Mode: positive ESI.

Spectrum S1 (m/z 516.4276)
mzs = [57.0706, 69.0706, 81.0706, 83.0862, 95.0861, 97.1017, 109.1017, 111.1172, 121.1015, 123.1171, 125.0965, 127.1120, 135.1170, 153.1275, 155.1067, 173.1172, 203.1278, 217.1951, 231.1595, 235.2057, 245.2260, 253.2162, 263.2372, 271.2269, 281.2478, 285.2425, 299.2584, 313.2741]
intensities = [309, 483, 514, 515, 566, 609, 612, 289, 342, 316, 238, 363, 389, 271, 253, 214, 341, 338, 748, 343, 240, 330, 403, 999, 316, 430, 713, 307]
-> C29H58NO6+; most likely C29H54O6 as [M+NH4]+. No structure assigned. This scan alone may not settle the call. Estimated probability 0.89. It comes off at 13.0 min.

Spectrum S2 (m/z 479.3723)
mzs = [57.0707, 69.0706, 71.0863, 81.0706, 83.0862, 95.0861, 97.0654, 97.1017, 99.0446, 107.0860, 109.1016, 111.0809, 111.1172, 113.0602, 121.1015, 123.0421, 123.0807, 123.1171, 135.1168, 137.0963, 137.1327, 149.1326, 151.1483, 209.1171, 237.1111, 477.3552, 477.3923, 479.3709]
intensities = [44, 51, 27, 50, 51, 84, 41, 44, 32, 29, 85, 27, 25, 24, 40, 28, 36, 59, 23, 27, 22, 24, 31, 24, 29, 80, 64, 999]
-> Low-mass fragments fit 123.1171 C9H15+, 109.1016 C8H13+, 97.1017 C7H13+, 95.0861 C7H11+, 83.0862 C6H11+, 81.0706 C6H9+, 69.0706 C5H9+, 57.0707 C4H9+. No formula scored well. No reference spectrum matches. It comes off at 13.1 min.

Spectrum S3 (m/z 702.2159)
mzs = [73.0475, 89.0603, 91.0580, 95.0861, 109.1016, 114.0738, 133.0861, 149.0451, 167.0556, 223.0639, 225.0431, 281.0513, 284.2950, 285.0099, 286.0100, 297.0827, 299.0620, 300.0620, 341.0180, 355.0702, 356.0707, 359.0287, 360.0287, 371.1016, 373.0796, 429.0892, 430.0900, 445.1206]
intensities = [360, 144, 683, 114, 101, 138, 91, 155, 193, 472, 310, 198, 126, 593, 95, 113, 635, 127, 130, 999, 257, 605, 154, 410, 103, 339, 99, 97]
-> Low-mass fragments fit 109.1016 C8H13+, 95.0861 C7H11+, 89.0603 C4H9O2+. No formula scored well. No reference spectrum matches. It comes off at 13.1 min.

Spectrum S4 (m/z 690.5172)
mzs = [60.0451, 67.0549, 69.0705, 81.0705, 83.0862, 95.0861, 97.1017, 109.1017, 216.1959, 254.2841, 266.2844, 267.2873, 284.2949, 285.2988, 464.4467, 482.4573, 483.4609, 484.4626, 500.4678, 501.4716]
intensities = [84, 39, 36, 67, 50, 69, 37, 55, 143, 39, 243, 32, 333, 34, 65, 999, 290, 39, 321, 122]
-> Fragments: 482.4573 C30H60NO3+, 284.2949 C18H38NO+. Likely the lipid HexCer 31:1;O4 (C37H71NO10, [M+H]+). Estimated probability 0.78. It comes off at 13.1 min.

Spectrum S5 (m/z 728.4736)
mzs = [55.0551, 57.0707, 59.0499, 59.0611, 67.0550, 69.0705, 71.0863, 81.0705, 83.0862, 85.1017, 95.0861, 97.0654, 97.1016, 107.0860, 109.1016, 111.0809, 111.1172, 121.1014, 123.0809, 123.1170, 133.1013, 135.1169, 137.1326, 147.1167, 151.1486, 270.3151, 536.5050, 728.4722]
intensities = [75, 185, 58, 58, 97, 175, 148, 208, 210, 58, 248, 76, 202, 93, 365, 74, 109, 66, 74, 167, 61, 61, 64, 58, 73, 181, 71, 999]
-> A weak lead: HexCer 31:1;O4, C37H71NO10, [M+K]+. Another ion of the same compound would help confirm this. Estimated probability 0.67. It comes off at 13.1 min.

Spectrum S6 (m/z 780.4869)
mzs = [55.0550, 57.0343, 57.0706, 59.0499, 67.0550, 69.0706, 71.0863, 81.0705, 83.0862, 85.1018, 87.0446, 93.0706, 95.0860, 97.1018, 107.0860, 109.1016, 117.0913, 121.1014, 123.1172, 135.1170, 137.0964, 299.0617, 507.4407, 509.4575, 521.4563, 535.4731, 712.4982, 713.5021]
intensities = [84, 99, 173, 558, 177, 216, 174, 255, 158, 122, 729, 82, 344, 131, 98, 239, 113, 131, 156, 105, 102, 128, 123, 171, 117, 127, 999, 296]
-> Low-mass fragments fit 109.1016 C8H13+, 95.0860 C7H11+, 87.0446 C4H7O2+, 81.0705 C6H9+, 71.0863 C5H11+, 69.0706 C5H9+, 67.0550 C5H7+, 59.0499 C3H7O+. No formula scored well. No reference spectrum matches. It comes off at 13.1 min.

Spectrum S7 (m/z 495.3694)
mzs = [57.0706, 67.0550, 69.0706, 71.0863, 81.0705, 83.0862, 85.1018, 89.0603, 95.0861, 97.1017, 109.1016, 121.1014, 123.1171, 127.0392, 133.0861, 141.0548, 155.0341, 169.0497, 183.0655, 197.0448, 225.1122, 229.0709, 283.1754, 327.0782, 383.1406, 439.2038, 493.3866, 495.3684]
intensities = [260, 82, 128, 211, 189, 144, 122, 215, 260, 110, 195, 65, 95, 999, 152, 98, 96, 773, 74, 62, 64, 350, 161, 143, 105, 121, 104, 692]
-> Assigned ions: 229.0709 C10H13O6+, 169.0497 C8H9O4+, 127.0392 C6H7O3+, 57.0706 C4H9+. Best ion formula, uncertain: C29H51O6+. Estimated probability 0.52. It comes off at 13.1 min.

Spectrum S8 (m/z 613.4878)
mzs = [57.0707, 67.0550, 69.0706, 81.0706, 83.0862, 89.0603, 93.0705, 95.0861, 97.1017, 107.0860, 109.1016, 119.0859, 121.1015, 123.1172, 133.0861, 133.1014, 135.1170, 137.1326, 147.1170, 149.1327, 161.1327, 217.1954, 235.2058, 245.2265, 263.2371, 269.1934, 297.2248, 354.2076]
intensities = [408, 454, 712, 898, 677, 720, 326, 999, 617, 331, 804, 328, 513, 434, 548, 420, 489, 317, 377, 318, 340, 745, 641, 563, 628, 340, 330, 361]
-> Low-mass fragments fit 121.1015 C9H13+, 109.1016 C8H13+, 97.1017 C7H13+, 95.0861 C7H11+, 89.0603 C4H9O2+, 83.0862 C6H11+, 81.0706 C6H9+, 69.0706 C5H9+. Commonly read as 89.0603 (polyethylene glycol unit), though other structures fit. No formula scored well. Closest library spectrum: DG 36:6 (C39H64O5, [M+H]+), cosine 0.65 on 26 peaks; too weak to name it. It comes off at 13.2 min.

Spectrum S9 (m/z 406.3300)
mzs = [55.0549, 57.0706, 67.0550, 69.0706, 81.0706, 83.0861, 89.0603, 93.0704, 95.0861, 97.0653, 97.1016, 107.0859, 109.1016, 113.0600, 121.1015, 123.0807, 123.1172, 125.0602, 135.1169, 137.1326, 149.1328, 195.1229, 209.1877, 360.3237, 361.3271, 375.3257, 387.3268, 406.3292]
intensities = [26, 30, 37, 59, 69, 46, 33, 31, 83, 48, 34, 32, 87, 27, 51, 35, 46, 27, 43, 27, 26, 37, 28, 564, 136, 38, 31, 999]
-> Neutral losses: CH2O2 to 360.3237. Low-mass fragments fit 123.1172 C9H15+, 121.1015 C9H13+, 109.1016 C8H13+, 97.0653 C6H9O+, 95.0861 C7H11+, 83.0861 C6H11+, 81.0706 C6H9+, 69.0706 C5H9+. No formula scored well. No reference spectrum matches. It comes off at 13.2 min.

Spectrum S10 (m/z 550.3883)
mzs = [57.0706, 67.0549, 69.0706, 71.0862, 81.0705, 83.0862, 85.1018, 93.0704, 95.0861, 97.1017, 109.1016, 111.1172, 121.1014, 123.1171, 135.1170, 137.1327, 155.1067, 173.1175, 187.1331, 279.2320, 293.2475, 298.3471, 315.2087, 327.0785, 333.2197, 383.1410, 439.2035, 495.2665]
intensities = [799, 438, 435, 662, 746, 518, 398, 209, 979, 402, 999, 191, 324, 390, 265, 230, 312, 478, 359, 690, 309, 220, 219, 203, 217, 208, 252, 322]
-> A weak lead: LPC 20:1, C28H56NO7P, [M+H]+. The call may need more than this one scan. Estimated probability 0.50. It comes off at 13.2 min.

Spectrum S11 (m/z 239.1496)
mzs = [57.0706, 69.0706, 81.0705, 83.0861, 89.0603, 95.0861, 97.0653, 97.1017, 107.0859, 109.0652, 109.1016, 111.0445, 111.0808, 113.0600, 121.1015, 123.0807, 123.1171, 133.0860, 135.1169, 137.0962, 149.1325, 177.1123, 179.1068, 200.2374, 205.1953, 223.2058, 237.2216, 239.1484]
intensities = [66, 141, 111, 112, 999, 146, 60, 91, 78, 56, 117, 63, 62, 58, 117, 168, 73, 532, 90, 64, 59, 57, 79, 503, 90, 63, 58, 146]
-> [M+H]+ of C10H22O6; best candidate, uncertain: pentaethylene glycol, OCCOCCOCCOCCOCCO. Estimated probability 0.54. It comes off at 13.2 min.
Ranked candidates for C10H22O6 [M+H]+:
  pentaethylene glycol, OCCOCCOCCOCCOCCO 54%
  none of these 46%

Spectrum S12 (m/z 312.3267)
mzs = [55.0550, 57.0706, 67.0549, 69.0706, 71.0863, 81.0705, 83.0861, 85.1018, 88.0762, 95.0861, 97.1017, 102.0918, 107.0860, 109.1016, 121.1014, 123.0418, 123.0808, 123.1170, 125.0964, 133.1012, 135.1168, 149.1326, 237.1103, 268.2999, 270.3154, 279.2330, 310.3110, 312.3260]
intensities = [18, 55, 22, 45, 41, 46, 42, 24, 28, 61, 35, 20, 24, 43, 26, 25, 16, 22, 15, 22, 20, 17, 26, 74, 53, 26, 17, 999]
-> Neutral losses: C2H2O to 270.3154. Main product ions: 268.2999 C18H38N+, 95.0861 C7H11+, 57.0706 C4H9+. Best ion formula, uncertain: C20H42NO+. Estimated probability 0.57. It comes off at 13.2 min.

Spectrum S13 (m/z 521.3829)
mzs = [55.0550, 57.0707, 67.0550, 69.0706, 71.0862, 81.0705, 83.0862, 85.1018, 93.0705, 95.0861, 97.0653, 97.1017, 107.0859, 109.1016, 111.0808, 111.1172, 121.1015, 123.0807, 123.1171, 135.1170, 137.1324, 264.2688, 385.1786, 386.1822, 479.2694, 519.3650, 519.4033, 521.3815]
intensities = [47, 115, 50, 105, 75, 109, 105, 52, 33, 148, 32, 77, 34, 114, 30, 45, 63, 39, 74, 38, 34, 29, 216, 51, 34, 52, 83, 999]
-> C29H54NaO6+; most likely C29H54O6 as [M+Na]+. No structure assigned. Another ion of the same compound would help confirm this. Estimated probability 0.86. It comes off at 13.2 min.

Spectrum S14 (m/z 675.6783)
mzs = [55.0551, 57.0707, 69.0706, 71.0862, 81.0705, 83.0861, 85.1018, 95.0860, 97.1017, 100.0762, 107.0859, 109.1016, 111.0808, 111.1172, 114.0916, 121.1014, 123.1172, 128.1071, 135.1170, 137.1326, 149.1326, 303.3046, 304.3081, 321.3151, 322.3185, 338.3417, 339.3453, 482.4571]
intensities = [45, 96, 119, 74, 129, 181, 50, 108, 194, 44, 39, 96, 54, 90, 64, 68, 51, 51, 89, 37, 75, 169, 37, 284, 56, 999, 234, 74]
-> Fragment formulas: 338.3417 C22H44NO+, 321.3151 C22H41O+, 97.1017 C7H13+, 83.0861 C6H11+. Best ion formula, uncertain: C44H87N2O2+. Estimated probability 0.68. It comes off at 13.2 min.

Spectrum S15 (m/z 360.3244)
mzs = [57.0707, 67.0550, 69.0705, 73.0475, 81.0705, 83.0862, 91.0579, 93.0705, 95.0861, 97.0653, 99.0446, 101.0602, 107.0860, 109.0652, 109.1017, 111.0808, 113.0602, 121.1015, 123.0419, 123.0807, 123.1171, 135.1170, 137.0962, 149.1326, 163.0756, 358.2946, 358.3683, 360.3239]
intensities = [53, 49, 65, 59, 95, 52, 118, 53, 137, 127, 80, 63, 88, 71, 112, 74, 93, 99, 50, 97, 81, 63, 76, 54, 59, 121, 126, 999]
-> A weak lead: FA 22:1 amide, C22H43NO, [M+Na]+. Another ion of the same compound would help confirm this. Estimated probability 0.91. It comes off at 13.2 min.

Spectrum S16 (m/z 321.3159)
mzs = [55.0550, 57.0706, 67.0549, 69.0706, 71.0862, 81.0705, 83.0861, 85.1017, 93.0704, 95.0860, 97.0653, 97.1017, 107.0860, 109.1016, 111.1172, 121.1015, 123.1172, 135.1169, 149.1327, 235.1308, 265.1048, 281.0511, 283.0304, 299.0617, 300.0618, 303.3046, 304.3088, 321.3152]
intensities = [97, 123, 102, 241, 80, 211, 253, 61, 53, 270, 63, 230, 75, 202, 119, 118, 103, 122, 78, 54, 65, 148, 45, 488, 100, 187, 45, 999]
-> Neutral losses: H2O to 303.3046. Low-mass fragments fit 135.1169 C10H15+, 109.1016 C8H13+, 97.1017 C7H13+, 95.0860 C7H11+, 83.0861 C6H11+, 81.0705 C6H9+, 69.0706 C5H9+, 57.0706 C4H9+. No formula scored well. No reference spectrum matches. It comes off at 13.2 min.

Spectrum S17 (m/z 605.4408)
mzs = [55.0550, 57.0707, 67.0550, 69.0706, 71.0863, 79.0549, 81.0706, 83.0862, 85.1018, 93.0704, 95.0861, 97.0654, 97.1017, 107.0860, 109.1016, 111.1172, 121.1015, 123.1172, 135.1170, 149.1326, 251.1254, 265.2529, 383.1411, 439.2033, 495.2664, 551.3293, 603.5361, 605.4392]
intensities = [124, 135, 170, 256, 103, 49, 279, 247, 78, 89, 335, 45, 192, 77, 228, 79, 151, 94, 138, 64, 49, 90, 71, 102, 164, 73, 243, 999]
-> C34H62NaO7+; most likely C34H62O7 as [M+Na]+. No structure assigned. Another ion of the same compound would help confirm this. Estimated probability 0.90. It comes off at 13.3 min.

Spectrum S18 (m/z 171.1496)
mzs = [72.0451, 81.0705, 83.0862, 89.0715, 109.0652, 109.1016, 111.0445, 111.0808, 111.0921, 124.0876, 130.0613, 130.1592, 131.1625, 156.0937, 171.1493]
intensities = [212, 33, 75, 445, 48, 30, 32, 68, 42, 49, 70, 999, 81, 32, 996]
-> Fragment formulas: 89.0715 C3H9N2O+, 83.0862 C6H11+, 72.0451 C3H6NO+. C9H19N2O+; most likely C9H18N2O as [M+H]+. No structure assigned. It comes off at 13.3 min.

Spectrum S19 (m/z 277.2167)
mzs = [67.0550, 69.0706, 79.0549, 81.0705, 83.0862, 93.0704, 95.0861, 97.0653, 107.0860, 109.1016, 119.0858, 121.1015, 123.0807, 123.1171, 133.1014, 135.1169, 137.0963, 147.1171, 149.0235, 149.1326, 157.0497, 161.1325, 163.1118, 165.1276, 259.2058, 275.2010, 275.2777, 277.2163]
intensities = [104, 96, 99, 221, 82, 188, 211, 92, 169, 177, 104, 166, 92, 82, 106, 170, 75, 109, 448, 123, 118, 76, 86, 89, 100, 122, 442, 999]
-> Neutral losses: H2O to 259.2058. Main product ions: 109.1016 C8H13+, 95.0861 C7H11+, 93.0704 C7H9+, 81.0705 C6H9+. Ion formula C18H29O2+; adduct and structure open. Estimated probability 1.00. It comes off at 13.3 min.

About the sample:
Listed for the study as a whole: Synechococcus, environmental samples
MS platform: Q Exactive HF-X
Preparation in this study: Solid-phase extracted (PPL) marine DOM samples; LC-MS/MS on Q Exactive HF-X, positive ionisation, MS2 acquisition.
Method: positive mode, MS2, Q Exactive HF-X
Project: DOM Interlab-LCMS 2021 - lab 18
